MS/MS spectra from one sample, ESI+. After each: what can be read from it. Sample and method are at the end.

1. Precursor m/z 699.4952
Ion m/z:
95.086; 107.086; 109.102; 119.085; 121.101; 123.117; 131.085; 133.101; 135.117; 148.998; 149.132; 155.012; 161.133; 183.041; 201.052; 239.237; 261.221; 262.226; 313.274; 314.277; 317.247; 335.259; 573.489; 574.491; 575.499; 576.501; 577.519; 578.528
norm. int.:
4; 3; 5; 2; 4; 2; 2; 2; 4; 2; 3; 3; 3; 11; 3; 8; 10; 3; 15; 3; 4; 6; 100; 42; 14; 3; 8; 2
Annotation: Tentatively CCC=CCC=CCC=CCCCCCCCC(=O)OC(COC(=O)CCCCCCCCCCCCCCC)COP(=O)(O)OCC or a related isomer (C39H71O8P, [M+H]+). Likely class: Glycerophospholipids. Observed at 11.3 min.
Structure candidates for C39H71O8P [M+H]+, most likely first: 0.68 CCC=CCC=CCC=CCCCCCCCC(=O)OC(COC(=O)CCCCCCCCCCCCCCC)COP(=O)(O)OCC | 0.04 CCC=CCC=CCC=CCCCCCCCC(=O)OCC(COP(=O)(O)OCC)OC(=O)CCCCCCCCCCCCCCC (in silico) | 0.28 other
Peaks: m/z 577.519 C37H69O4+ | m/z 573.489 C37H65O4+ | m/z 335.259 C21H35O3+ | m/z 317.247 C21H33O2+ | m/z 313.274 C19H37O3+ | m/z 261.221 C18H29O+ | m/z 239.237 C16H31O+ | m/z 183.041 C5H12O5P+ | m/z 135.117 C10H15+ | m/z 121.101 C9H13+ | m/z 109.102 C8H13+

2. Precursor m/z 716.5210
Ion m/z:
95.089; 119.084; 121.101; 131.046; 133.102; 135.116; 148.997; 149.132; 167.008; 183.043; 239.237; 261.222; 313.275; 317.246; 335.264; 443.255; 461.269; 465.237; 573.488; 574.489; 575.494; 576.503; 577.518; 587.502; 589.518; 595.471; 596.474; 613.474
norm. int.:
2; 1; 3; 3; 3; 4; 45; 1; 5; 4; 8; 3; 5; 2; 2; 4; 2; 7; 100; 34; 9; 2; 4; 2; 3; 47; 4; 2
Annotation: Tentatively CCC=CCC=CCC=CCCCCCCCC(=O)OC(COC(=O)CCCCCCCCCCCCCCC)COP(=O)(O)OCC or a related isomer (C39H71O8P, [M+NH4]+). Observed at 11.3 min.
Structure candidates for C39H71O8P [M+NH4]+, most likely first: 0.67 CCC=CCC=CCC=CCCCCCCCC(=O)OC(COC(=O)CCCCCCCCCCCCCCC)COP(=O)(O)OCC | 0.33 other
Peaks: m/z 595.471 C32H68O7P+ | m/z 577.518 C37H69O4+ | m/z 573.488 C37H65O4+ | m/z 313.275 C19H37O3+ | m/z 239.237 C16H31O+ | m/z 183.043 C12H7O2+

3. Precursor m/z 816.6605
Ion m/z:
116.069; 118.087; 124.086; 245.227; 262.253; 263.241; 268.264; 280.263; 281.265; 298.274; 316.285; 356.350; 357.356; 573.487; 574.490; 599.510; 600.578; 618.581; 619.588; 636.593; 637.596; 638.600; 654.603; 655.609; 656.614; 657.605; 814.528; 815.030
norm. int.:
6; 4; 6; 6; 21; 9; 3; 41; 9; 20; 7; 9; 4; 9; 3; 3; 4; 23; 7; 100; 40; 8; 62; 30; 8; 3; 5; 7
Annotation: A weak lead: HexCer 40:1;O4, C46H89NO10, [M+H]+. Observed at 11.3 min.
Peaks: m/z 654.603 C40H80NO5+ | m/z 636.593 C40H78NO4+ | m/z 618.581 C40H76NO3+ | m/z 316.285 C18H38NO3+ | m/z 298.274 C18H36NO2+ | m/z 280.263 C18H34NO+ | m/z 262.253 C18H32N+

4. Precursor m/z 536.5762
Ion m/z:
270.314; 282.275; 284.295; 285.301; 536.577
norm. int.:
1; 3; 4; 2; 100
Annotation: Composition C36H74NO+; not identified further. A better scan would help confirm this. Observed at 11.8 min.

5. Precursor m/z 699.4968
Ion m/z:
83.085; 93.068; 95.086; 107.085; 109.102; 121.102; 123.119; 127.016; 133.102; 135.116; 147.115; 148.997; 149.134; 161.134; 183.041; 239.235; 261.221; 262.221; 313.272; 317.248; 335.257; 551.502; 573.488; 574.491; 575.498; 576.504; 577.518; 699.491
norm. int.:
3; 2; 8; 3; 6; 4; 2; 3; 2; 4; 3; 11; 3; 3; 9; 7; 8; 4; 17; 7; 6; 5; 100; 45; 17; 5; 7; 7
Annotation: Tentatively CCC=CCC=CCC=CCCCCCCCC(=O)OC(COC(=O)CCCCCCCCCCCCCCC)COP(=O)(O)OCC or a related isomer (C39H71O8P, [M+H]+). Observed at 11.8 min.
Structure candidates for C39H71O8P [M+H]+, most likely first: 0.67 CCC=CCC=CCC=CCCCCCCCC(=O)OC(COC(=O)CCCCCCCCCCCCCCC)COP(=O)(O)OCC | 0.04 CCC=CCC=CCC=CCCCCCCCC(=O)OCC(COP(=O)(O)OCC)OC(=O)CCCCCCCCCCCCCCC (in silico) | 0.29 other
Peaks: m/z 699.491 C39H72O8P+ precursor | m/z 577.518 C37H69O4+ | m/z 573.488 C37H65O4+ | m/z 551.502 C35H67O4+ | m/z 335.257 C21H35O3+ | m/z 317.248 C21H33O2+ | m/z 261.221 C18H29O+ | m/z 183.041 C5H12O5P+ | m/z 135.116 C10H15+ | m/z 121.102 C9H13+ | m/z 95.086 C7H11+

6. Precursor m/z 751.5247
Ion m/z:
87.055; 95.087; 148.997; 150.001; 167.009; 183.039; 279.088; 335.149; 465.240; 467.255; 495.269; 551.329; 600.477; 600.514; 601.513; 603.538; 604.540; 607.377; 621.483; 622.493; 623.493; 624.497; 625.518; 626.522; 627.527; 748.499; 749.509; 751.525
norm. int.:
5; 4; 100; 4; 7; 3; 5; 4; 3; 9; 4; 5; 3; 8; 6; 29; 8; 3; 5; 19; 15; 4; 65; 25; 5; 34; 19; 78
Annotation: C41H77NaO8P+; most likely C41H77O8P as [M+Na]+. No structure assigned. Likely class: Glycerophospholipids. Observed at 11.9 min.
Structure candidates for C41H77O8P [M+Na]+, most likely first: 0.30 CCCCCCCCC=CCCCCCCCC(=O)OCC(COP(=O)(O)OCC)OC(=O)CCCCCCCC=CCCCCCCCC | 0.07 CCCCCCCCC=CCCCCCCCC(=O)OCC(COP(=O)(OC)OC)OC(=O)CCCCCCCC=CCCCCCCCC | 0.63 other
Peaks: m/z 751.525 C41H77NaO8P+ precursor | m/z 167.009 C2H9NaO5P+ | m/z 148.997 C2H7NaO4P+

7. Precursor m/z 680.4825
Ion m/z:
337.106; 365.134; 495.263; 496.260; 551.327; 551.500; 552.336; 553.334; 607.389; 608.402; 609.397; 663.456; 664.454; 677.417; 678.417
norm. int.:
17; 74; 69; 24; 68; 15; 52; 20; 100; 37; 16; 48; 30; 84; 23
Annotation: Ion formula probably C42H67NO4P+. A better scan would help confirm this. Observed at 11.9 min.

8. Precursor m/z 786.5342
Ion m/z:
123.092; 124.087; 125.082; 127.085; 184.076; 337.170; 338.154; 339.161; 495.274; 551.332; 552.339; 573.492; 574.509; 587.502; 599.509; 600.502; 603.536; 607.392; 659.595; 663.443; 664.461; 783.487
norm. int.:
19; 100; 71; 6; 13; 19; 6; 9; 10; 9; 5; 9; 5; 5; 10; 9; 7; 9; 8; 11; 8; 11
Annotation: Low-mass fragments fit 125.082 C5H9N4+, 124.087 C6H10N3+, 123.092 C7H11N2+. No formula scored well. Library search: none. Observed at 11.9 min.

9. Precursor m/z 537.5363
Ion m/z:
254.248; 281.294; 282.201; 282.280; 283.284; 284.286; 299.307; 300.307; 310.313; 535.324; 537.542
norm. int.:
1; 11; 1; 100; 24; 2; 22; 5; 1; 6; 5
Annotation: Tentatively N-[2-(hexadecanoylamino)ethyl]hexadecanamide, CCCCCCCCCCCCCCCC(=O)NCCNC(=O)CCCCCCCCCCCCCCC or a related isomer (C34H68N2O2, [M+H]+). Observed at 12.0 min.
Structure candidates for C34H68N2O2 [M+H]+, most likely first: 0.68 N-[2-(hexadecanoylamino)ethyl]hexadecanamide, CCCCCCCCCCCCCCCC(=O)NCCNC(=O)CCCCCCCCCCCCCCC | 0.32 other
Peaks: m/z 299.307 C18H39N2O+ | m/z 282.280 C18H36NO+ | m/z 281.294 C18H37N2+

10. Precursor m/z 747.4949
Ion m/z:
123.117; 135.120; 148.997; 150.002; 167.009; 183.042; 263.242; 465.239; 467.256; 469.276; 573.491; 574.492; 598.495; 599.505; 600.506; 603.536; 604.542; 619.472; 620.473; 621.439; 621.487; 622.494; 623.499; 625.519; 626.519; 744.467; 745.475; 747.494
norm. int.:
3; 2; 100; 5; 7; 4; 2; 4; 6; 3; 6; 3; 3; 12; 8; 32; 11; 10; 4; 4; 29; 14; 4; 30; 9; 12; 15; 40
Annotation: C41H73NaO8P+; most likely C41H73O8P as [M+Na]+. No structure assigned. Observed at 12.0 min.
Structure candidates for C41H73O8P [M+Na]+, most likely first: 0.30 CCCCCC=CCC=CCCCCCCCC(=O)OCC(COP(=O)(O)OCC)OC(=O)CCCCCCCC=CCC=CCCCCC | 0.12 CCCC=CCC=CCCCCCCCC(=O)OCC(COP(=O)(O)OCC)OC(=O)CCCCCCCCCC=CCC=CCCCCC | 0.05 CCC=CCC=CCC=CCC=CCCC(=O)OC(COC(=O)CCCCCCCCCCCCCCCCCCC)COP(=O)(O)OCC | 0.04 CCCCC=CCC=CCCCCCCCC(=O)OCC(COP(=O)(O)OCC)OC(=O)CCCCCCCC=CCC=CCCCCCC | 0.49 other
Peaks: m/z 747.494 C41H73NaO8P+ precursor | m/z 625.519 C39H70NaO4+ | m/z 604.542 C39H72O4+• | m/z 603.536 C39H71O4+ | m/z 599.505 C39H67O4+ | m/z 467.256 C25H40O6P+ | m/z 167.009 C2H9NaO5P+ | m/z 148.997 C2H7NaO4P+

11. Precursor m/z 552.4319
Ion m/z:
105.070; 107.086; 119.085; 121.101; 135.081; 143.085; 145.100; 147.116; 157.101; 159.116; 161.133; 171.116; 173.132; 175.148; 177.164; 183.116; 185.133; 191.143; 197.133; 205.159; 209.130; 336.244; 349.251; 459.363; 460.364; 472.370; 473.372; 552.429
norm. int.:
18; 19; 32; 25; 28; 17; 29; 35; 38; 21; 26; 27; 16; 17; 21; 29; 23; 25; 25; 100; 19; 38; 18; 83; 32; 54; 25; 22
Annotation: Low-mass fragments fit 173.132 C13H17+, 171.116 C13H15+, 161.133 C12H17+, 157.101 C12H13+, 147.116 C11H15+, 121.101 C9H13+, 119.085 C9H11+, 107.086 C8H11+, 105.070 C8H9+. No formula scored well. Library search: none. Observed at 12.2 min.

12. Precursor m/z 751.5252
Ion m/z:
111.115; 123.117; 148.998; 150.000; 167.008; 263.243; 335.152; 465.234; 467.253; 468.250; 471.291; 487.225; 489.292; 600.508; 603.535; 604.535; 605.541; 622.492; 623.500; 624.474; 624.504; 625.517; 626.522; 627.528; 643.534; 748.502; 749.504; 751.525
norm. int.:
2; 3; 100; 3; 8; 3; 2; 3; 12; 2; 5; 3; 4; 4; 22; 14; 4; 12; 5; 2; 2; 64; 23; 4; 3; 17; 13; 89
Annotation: C41H77NaO8P+; most likely C41H77O8P as [M+Na]+. No structure assigned. Observed at 12.4 min.
Structure candidates for C41H77O8P [M+Na]+, most likely first: 0.30 CCCCCCCCC=CCCCCCCCC(=O)OCC(COP(=O)(O)OCC)OC(=O)CCCCCCCC=CCCCCCCCC | 0.07 CCCCCCCCC=CCCCCCCCC(=O)OCC(COP(=O)(OC)OC)OC(=O)CCCCCCCC=CCCCCCCCC | 0.63 other
Peaks: m/z 751.525 C41H77NaO8P+ precursor | m/z 603.535 C39H71O4+ | m/z 467.253 C23H41NaO6P+ | m/z 167.008 C2H9NaO5P+ | m/z 148.998 C2H7NaO4P+

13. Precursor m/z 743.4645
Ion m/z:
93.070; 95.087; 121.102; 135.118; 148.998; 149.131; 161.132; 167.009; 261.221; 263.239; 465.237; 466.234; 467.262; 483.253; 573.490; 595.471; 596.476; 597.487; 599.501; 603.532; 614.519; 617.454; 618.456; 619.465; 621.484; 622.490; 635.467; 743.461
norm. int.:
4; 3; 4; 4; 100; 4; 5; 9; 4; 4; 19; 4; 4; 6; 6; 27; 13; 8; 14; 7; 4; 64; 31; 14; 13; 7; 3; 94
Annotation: Tentatively CCC=CCC=CCC=CCCCCCCCC(=O)OCC(COP(=O)(O)OCC)OC(=O)CCCCCCCC=CCC=CCC=CCC or a related isomer (C41H69O8P, [M+Na]+). Likely class: Glycerophospholipids. Observed at 12.4 min.
Structure candidates for C41H69O8P [M+Na]+, most likely first: 0.51 CCC=CCC=CCC=CCCCCCCCC(=O)OCC(COP(=O)(O)OCC)OC(=O)CCCCCCCC=CCC=CCC=CCC | 0.11 CCC=CCC=CCC=CCCCCCCCCCC(=O)OC(COC(=O)CCCCCC=CCC=CCC=CCC)COP(=O)(O)OCC | 0.38 other
Peaks: m/z 621.484 C39H66NaO4+ | m/z 465.237 C23H39NaO6P+ | m/z 167.009 C2H9NaO5P+ | m/z 161.132 C12H17+ | m/z 148.998 C2H7NaO4P+ | m/z 121.102 C9H13+ | m/z 93.070 C7H9+

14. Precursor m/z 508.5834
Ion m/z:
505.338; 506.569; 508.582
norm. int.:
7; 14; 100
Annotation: Composition C35H74N+; not identified further. A better scan would help confirm this. Observed at 12.8 min.

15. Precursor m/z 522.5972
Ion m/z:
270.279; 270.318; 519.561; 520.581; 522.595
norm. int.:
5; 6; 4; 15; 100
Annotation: Composition C36H76N+; not identified further. A better scan would help confirm this. Observed at 12.9 min.

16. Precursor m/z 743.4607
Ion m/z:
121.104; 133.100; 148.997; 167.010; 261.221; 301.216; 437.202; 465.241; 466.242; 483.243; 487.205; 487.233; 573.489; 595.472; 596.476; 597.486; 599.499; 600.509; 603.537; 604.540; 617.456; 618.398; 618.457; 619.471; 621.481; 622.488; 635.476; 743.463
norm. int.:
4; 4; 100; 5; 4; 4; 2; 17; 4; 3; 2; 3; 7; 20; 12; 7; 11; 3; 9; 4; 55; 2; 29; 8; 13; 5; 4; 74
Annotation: Tentatively CCC=CCC=CCC=CCCCCCCCC(=O)OCC(COP(=O)(O)OCC)OC(=O)CCCCCCCC=CCC=CCC=CCC or a related isomer (C41H69O8P, [M+Na]+). Observed at 12.9 min.
Structure candidates for C41H69O8P [M+Na]+, most likely first: 0.51 CCC=CCC=CCC=CCCCCCCCC(=O)OCC(COP(=O)(O)OCC)OC(=O)CCCCCCCC=CCC=CCC=CCC | 0.11 CCC=CCC=CCC=CCCCCCCCCCC(=O)OC(COC(=O)CCCCCC=CCC=CCC=CCC)COP(=O)(O)OCC | 0.38 other
Peaks: m/z 743.463 C41H69NaO8P+ precursor | m/z 619.471 C39H64NaO4+ | m/z 596.476 C37H65NaO4+• | m/z 595.472 C39H63O4+ | m/z 573.489 C37H65O4+ | m/z 465.241 C25H38O6P+ | m/z 148.997 C2H7NaO4P+

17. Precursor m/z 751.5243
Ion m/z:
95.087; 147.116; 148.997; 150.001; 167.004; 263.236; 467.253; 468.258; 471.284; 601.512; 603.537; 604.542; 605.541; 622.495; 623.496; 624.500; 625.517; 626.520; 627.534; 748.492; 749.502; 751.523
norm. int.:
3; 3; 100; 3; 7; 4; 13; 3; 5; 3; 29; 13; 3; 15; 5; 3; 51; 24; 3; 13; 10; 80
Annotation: C41H77NaO8P+; most likely C41H77O8P as [M+Na]+. No structure assigned. Observed at 12.9 min.
Structure candidates for C41H77O8P [M+Na]+, most likely first: 0.30 CCCCCCCCC=CCCCCCCCC(=O)OCC(COP(=O)(O)OCC)OC(=O)CCCCCCCC=CCCCCCCCC | 0.07 CCCCCCCCC=CCCCCCCCC(=O)OCC(COP(=O)(OC)OC)OC(=O)CCCCCCCC=CCCCCCCCC | 0.63 other
Peaks: m/z 751.523 C41H77NaO8P+ precursor | m/z 471.284 C23H45NaO6P+ | m/z 467.253 C23H41NaO6P+ | m/z 263.236 C18H31O+ | m/z 148.997 C2H7NaO4P+

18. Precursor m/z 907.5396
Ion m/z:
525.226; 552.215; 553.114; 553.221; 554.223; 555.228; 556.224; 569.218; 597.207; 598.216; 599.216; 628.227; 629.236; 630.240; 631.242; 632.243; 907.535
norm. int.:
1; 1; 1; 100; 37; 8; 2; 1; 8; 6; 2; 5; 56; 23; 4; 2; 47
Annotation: Ion formula probably C55H72N4NaO6+. Observed at 13.0 min.
Structure candidates for C55H72N4O6 [M+Na]+, most likely first: 0.13 Pheophytin-b, C=Cc1c(C)c2cc3nc(c4c5[nH]c(cc6nc(cc1[nH]2)C(C=O)=C6CC)c(C)c5C(=O)C4C(=O)OC)C(CCC(=O)OCC=C(C)CCCC(C)CCCC(C)CCCC(C)C)C3C | 0.87 other
Peaks: m/z 907.535 C55H72N4NaO6+ precursor | m/z 629.236 C35H34N4NaO6+

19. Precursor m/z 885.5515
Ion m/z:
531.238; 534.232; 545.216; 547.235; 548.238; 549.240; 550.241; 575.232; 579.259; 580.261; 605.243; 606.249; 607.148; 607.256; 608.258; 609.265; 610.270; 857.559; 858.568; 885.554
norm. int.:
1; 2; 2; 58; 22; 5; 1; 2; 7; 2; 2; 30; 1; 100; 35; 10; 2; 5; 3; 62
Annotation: C55H73N4O6+; most likely C55H72N4O6 as [M+H]+. No structure assigned. Observed at 13.0 min.
Structure candidates for C55H72N4O6 [M+H]+, most likely first: 0.30 C=CC1=C(C)C2=NC1=CC1=NC(=C(CC)C1=CO)C=c1[nH]c3c(c1C)C(=O)C(C(=O)OC)C=3C1=NC(=C2)C(C)C1CCC(=O)OCC=C(C)CCCC(C)CCCC(C)CCCC(C)C | 0.07 C=CC1=C(C)C2=NC1=CC1=NC(=CC3=NC4=C(C5=NC(=C2)C(C)C5CCC(=O)OCC=C(C)CCCC(C)CCCC(C)CCCC(C)C)C(O)(C(=O)OC)C(=O)C4=C3C)C(CC)=C1C | 0.04 C=CC1=C2C=C3N=C(C=c4[nH]c5c(c4C)C(=O)C(C(=O)OC)C=5C4=NC(=CC(=N2)C1=CO)C(C)C4CCC(=O)OCC=C(C)CCCC(C)CCCC(C)CCCC(C)C)C(CC)=C3C | 0.59 other
Peaks: m/z 885.554 C55H73N4O6+ precursor | m/z 857.559 C54H73N4O5+ (CO lost) | m/z 607.256 C35H35N4O6+ | m/z 606.249 C35H34N4O6+• | m/z 579.259 C34H35N4O5+

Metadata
Source given for the study: food metagenome
Mass spectrometer: maXis
Material: Sweet_potato_leaves_squash_leaves_pumpkin_leaves_chrysanthemum_leaves_bean_leaves_or_swamp_cabbage_cooked_fat_not_added
Extract: ethanol-water (19:1)
Food category: food_source_plant
Method: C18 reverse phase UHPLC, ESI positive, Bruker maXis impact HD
Setting: solid material, frozen
Data set: GFOP - Food - Beverage - Data set 1
